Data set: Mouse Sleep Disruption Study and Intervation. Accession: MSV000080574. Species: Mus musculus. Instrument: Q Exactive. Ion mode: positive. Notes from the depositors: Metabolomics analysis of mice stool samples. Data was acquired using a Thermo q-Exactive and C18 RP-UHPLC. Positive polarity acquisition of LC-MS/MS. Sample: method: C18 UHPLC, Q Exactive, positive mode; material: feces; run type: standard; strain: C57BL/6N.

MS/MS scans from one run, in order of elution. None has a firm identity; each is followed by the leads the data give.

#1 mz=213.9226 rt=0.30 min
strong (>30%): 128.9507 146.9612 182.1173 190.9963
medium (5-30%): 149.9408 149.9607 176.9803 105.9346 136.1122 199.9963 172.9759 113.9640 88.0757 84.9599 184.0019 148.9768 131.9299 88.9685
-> Reads as inorganic or metal-containing ion.

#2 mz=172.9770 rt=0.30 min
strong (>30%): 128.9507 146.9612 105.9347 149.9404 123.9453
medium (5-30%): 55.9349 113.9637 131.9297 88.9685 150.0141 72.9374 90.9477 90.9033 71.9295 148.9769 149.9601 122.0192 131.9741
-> Reads as inorganic or metal-containing ion.

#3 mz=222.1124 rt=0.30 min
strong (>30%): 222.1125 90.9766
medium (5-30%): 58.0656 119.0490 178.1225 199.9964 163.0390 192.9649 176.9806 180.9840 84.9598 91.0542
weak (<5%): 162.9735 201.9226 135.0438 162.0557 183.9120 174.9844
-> The ion is C12H16NO3+. This scan alone may not settle the call.
